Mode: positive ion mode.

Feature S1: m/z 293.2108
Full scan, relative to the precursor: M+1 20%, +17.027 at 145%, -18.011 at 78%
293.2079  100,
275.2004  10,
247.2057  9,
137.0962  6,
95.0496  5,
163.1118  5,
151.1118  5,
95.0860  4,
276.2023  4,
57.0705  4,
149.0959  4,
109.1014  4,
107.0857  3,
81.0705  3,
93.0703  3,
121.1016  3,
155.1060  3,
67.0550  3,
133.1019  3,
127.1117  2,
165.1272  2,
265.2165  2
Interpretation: Mass differences fit H2O to 275.2004, CO to 265.2165, CH2O2 to 247.2057. Formula candidates: C18H29O3+ (74% of fragment height). Under C18H29O3+: fragments: 265.2165 C17H29O2+, 247.2057 C17H27O+, 165.1272 C11H17O+, 163.1118 C11H15O+, 151.1118 C10H15O+, 149.0959 C10H13O+, 137.0962 C9H13O+, 133.1019 C10H13+, 127.1117 C8H15O+, 121.1016 C9H13+, 109.1014 C8H13+, 107.0857 C8H11+, 95.0860 C7H11+, 95.0496 C6H7O+, 93.0703 C7H9+, 81.0705 C6H9+, 67.0550 C5H7+, 57.0705 C4H9+. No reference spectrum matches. RT 1.5 min.

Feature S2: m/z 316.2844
81.0702  100 (C6H9+),
71.0859  82 (C5H11+),
83.0861  81 (C6H11+),
69.0703  79 (C5H9+),
97.1017  78 (C7H13+),
95.0858  69 (C7H11+),
60.9778  58,
245.2264  57 (C18H29+ loss of H9NO3)
Interpretation: Likely formula C18H34O3 ([M+NH4]+, ion C18H38NO3+). The spectrum may be mixed. RT 1.6 min.

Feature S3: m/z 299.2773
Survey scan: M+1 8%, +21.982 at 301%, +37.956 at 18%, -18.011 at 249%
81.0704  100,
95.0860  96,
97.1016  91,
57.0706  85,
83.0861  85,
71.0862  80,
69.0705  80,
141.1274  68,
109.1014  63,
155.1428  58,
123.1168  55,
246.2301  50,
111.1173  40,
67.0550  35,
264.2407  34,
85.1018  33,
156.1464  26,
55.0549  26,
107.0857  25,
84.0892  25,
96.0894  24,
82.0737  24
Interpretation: Composition C18H36NO2+; not identified further. The selected precursor is its M+1 isotope peak. RT 1.8 min.

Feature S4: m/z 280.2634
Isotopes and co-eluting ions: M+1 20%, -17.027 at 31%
280.2639  100 (precursor),
263.2369  65 (C18H31O+ loss of NH3),
245.2262  57,
81.0704  54 (C6H9+),
95.0860  53 (C7H11+),
109.1016  40 (C8H13+),
83.0860  32 (C6H11+),
69.0705  31 (C5H9+),
67.0549  28 (C5H7+),
57.0706  25 (C4H9+),
97.1017  24 (C7H13+),
123.1169  23 (C9H15+),
133.1012  19 (C10H13+),
121.1015  17 (C9H13+),
147.1171  17 (C11H15+),
149.1327  16 (C11H17+),
135.1169  15 (C10H15+),
114.0917  14 (C6H12NO+),
137.1324  14 (C10H17+),
55.0549  12 (C4H7+),
163.1481  12 (C12H19+),
161.1324  12
Interpretation: Composition C18H34NO+; not identified further. Likely class: Fatty Acyls. RT 2.0 min.

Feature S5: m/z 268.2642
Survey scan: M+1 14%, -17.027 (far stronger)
268.2638  100 (precursor),
212.1215  4,
71.0860  3 (C5H11+),
97.1016  3 (C7H13+),
81.0704  3 (C6H9+),
83.0861  3 (C6H11+),
57.0705  3 (C4H9+),
211.1233  3,
95.0858  2 (C7H11+),
251.2364  2,
69.0704  2 (C5H9+),
135.1170  2 (C10H15+),
233.2268  2 (C17H29+ loss of H2O + NH3),
109.1012  2 (C8H13+),
121.1017  2 (C9H13+),
205.1965  1 (C15H25+ loss of C2H9NO),
107.0858  1 (C8H11+),
163.1477  1,
85.1019  1 (C6H13+),
114.0921  1 (C6H12NO+),
58.0658  1 (C3H8N+),
137.1333  1 (C10H17+)
Interpretation: Composition C17H34NO+; not identified further. RT 2.1 min.

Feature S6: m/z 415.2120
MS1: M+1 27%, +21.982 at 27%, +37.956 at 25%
119.0858  100 (C9H11+),
215.8837  6,
89.0599  4
Interpretation: Tentative composition C24H31O6+. RT 2.8 min.
Candidates for C24H30O6 [M+H]+, with the chance of each: Dimethyldibenzylidene sorbitol, Cc1ccc(C2OC3COC(c4ccc(C)c(C)c4)OC3C(C(O)CO)O2)cc1C: 0.13; CCc1ccc(C2OC3COC(c4ccc(CC)cc4)OC3C(C(O)CO)O2)cc1: 0.06; other: 0.81

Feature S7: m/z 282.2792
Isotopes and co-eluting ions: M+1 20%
282.2787  100 (precursor),
264.2684  9,
252.2685  8 (C17H34N+ loss of CH2O),
226.0989  5,
83.0858  5 (C6H11+),
97.1015  5 (C7H13+),
69.0705  5 (C5H9+),
95.0859  4 (C7H11+),
81.0706  4 (C6H9+),
247.2416  3,
71.0859  3 (C5H11+),
109.1012  3 (C8H13+),
57.0704  3 (C4H9+),
56.0499  3 (C3H6N+),
135.1166  2 (C10H15+),
121.1009  2 (C9H13+),
265.2513  2,
93.0703  2 (C7H9+),
67.0548  2 (C5H7+),
85.1018  2 (C6H13+),
100.0759  2 (C5H10NO+),
60.9809  2
Interpretation: Composition C18H36NO+; not identified further. RT 3.0 min.

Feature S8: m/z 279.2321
219.0570  100,
81.0705  56 (C6H9+),
95.0859  56 (C7H11+),
262.2245  51,
201.0458  41,
109.1014  36 (C8H13+),
67.0548  35 (C5H7+),
57.0705  27 (C4H9+),
123.1171  26 (C9H15+),
121.1014  25 (C9H13+),
135.1169  22 (C10H15+),
69.0706  17 (C5H9+),
107.0858  17 (C8H11+),
244.2139  16,
261.2211  16,
83.0861  15 (C6H11+),
93.0704  15 (C7H9+),
153.1279  12 (C10H17O+),
149.1325  12 (C11H17+),
137.1330  11 (C10H17+),
97.1017  11 (C7H13+),
124.1203  10
Interpretation: Composition C18H31O2+; not identified further. The spectrum may be mixed. RT 3.0 min.

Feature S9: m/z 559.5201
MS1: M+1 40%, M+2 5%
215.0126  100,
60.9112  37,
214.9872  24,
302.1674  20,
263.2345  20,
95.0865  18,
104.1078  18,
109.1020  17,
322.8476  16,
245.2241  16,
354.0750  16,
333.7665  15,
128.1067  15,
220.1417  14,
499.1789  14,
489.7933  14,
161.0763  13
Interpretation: Tentative composition C36H67N2O2+. A better scan would help confirm this. RT 3.6 min.

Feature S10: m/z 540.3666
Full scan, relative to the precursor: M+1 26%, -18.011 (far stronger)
184.0734  100 (C5H15NO4P+),
104.1074  92 (C5H14NO+),
540.3647  24 (precursor),
86.0969  14 (C5H12N+),
215.0715  14 (C13H11O3+),
89.0602  11 (C4H9O2+),
522.3555  6 (C26H53NO7P+ loss of H2O),
215.0977  6,
133.0860  6 (C6H13O3+),
60.8939  5,
60.0816  4,
57.0705  3,
61.0529  3,
518.7431  3,
375.0759  3,
83.0867  3,
125.0009  2,
164.1172  2,
231.0008  2,
345.9182  2,
75.0084  2
Interpretation: A weak lead: LPC 18:0;O, C26H54NO8P, [M+H]+. RT 3.6 min.

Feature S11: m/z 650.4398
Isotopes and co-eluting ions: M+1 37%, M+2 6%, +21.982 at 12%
184.0734  100 (C5H15NO4P+),
86.0969  7 (C5H12N+),
60.9779  3,
60.0814  2
Interpretation: A weak lead: PC 25:1;O, C33H65NO9P, [M]+. RT 4.1 min.

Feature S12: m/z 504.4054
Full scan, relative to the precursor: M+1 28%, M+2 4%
504.4064  100 (precursor),
85.0290  79 (C4H5O2+),
81.0703  20 (C6H9+),
60.0816  17 (C3H10N+),
215.2711  17,
95.0859  16 (C7H11+),
121.1011  11 (C9H13+),
67.0549  10 (C5H7+),
215.2456  9,
89.0603  9,
93.0705  8 (C7H9+),
107.0859  8 (C8H11+),
135.1168  8 (C10H15+),
79.0547  7 (C6H7+),
109.1013  7 (C8H13+),
144.1018  6 (C7H14NO2+),
69.0706  6 (C5H9+),
73.0293  4 (C3H5O2+),
105.0701  4 (C8H9+),
126.9750  3
Interpretation: Composition C31H54NO4+; not identified further. RT 4.1 min.

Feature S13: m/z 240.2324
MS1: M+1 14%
240.2321  100 (precursor),
183.1747  3 (C12H23O+ loss of C3H7N),
58.0658  1 (C3H8N+),
57.0705  1 (C4H9+),
71.0860  1 (C5H11+),
95.0859  1 (C7H11+),
217.9676  1,
109.1014  1 (C8H13+),
85.1015  1 (C6H13+)
Interpretation: Composition C15H30NO+; not identified further. A better scan would help confirm this. RT 4.2 min.

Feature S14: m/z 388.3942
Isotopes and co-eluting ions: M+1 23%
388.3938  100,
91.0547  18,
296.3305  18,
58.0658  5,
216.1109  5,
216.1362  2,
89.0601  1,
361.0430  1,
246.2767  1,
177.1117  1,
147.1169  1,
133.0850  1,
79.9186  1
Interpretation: Small ions: 147.1169 C11H15+, 91.0547 C7H7+, 89.0601 C4H9O2+, 58.0658 C3H8N+. Commonly read as 91.0547 (benzyl or tropylium), though other structures fit. No formula scored well. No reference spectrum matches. RT 4.2 min.

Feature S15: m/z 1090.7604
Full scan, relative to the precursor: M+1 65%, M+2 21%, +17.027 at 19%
224.1643  100 (C11H20N4O+•),
142.0863  93 (C7H12NO2+),
199.1442  71 (C10H19N2O2+),
100.1125  60 (C6H14N+),
156.1020  52 (C8H14NO2+),
425.3122  49,
114.0917  43 (C6H12NO+),
298.2125  36,
214.7885  35,
128.1072  29 (C7H14NO+),
397.2786  28,
323.2323  26 (C14H27N8O+),
171.1493  26 (C9H19N2O+),
341.2178  25,
694.4882  25,
270.1817  25 (C13H24N3O3+),
567.3879  25,
228.1344  23 (C10H18N3O3+),
581.4041  23,
86.0970  21 (C5H12N+),
355.2332  20,
210.1492  19 (C12H20NO2+)
Interpretation: Likely formula C55H99N11O11 ([M+H]+, ion C55H100N11O11+). RT 4.4 min.
Candidates for C55H99N11O11 [M+H]+, with the chance of each: CCC1NC(=O)CN(C)C(=O)C(C(C)C)N(C)C(=O)C(CC(C)C)N(C)C(=O)C(CC(C)C)N(C)C(=O)C(C)NC(=O)C(C)NC(=O)C(CC(C)C)N(C)C(=O)C(C(C)C)NC(=O)C(CC(C)C)N(C)C(=O)CN(C)C1=O: 0.17; other: 0.83

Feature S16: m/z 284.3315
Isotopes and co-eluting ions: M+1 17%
284.3311  100 (precursor),
57.0706  3 (C4H9+),
85.1018  1 (C6H13+)
Interpretation: Composition C19H42N+; not identified further. A better scan would help confirm this. RT 4.5 min.

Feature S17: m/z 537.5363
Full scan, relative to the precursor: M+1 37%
256.2638  100 (C16H34NO+),
282.2791  28 (C18H36NO+),
184.0731  18,
60.9828  16,
104.1074  9 (C5H14NO+),
333.6620  9,
485.8047  9,
57.0704  8 (C4H9+),
396.0155  8
Interpretation: Tentative composition C34H69N2O2+. RT 4.5 min.
Candidates for C34H68N2O2 [M+H]+, with the chance of each: N-[2-(hexadecanoylamino)ethyl]hexadecanamide, CCCCCCCCCCCCCCCC(=O)NCCNC(=O)CCCCCCCCCCCCCCC: 0.32; 18-(hexadecanoylamino)octadecanamide, CCCCCCCCCCCCCCCC(=O)NCCCCCCCCCCCCCCCCCC(N)=O: 0.04; other: 0.64

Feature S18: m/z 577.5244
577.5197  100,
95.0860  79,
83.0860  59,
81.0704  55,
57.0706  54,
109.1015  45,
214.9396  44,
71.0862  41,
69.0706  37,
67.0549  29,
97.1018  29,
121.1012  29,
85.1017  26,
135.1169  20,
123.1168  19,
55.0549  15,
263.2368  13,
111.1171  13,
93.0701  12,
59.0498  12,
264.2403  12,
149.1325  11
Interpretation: Small ions: 149.1325 C11H17+, 135.1169 C10H15+, 123.1168 C9H15+, 121.1012 C9H13+, 111.1171 C8H15+, 109.1015 C8H13+, 97.1018 C7H13+, 95.0860 C7H11+, 93.0701 C7H9+, 85.1017 C6H13+, 83.0860 C6H11+, 81.0704 C6H9+, 71.0862 C5H11+, 69.0706 C5H9+, 67.0549 C5H7+, 59.0498 C3H7O+, 57.0706 C4H9+, 55.0549 C4H7+. No formula scored well. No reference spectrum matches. The spectrum may be mixed. RT 5.8 min.

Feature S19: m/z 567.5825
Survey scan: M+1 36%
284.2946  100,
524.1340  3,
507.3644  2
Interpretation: Composition C36H75N2O2+; not identified further. RT 5.9 min.

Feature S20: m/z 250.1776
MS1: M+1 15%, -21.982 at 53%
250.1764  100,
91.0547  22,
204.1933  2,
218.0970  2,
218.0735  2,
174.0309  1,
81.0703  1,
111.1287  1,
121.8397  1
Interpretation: Small ions: 81.0703 C6H9+. Formula candidates: C13H25NNaO2+ (44% of fragment height). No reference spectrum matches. RT 5.9 min.

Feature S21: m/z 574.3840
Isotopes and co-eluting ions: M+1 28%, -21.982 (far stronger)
515.3111  100 (C25H49NaO7P+ loss of C3H9N),
104.1073  90 (C5H14NO+),
290.3028  44,
214.9509  29,
146.9818  21 (C2H5NaO4P+),
86.0969  18 (C5H12N+),
291.3066  13,
369.3357  11,
60.9282  7,
574.3820  7 (precursor),
95.0861  6 (C7H11+),
81.0703  5 (C6H9+),
109.1015  5 (C8H13+),
97.1010  4,
123.1174  4,
77.0144  3,
63.0576  3
Interpretation: A weak lead: LPC 20:0, C28H58NO7P, [M+Na]+. RT 6.0 min.

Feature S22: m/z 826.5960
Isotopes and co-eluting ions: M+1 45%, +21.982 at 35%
184.0736  100 (C5H15NO4P+),
227.2009  7 (C14H27O2+),
86.0970  6 (C5H12N+),
60.9801  3,
125.0000  3,
584.7418  2,
60.0814  2
Interpretation: Probably PC 38:4;O, C46H84NO9P, as [M+H]+. RT 7.0 min.

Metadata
Species: Mus musculus
MS platform: Thermo Q Exactive HF-X Orbitrap
Sample: method: reversed phase C18 lipidomics, positive/negative switching; strain: C57BL/6J; genotype: p53 K316P mutant; extract: water/methanol/MTBE liquid-liquid partition; material: liver; chromatography: Reversed phase; Acquity BEH C18 (100 x 2.1mm, 1.7um)
Study: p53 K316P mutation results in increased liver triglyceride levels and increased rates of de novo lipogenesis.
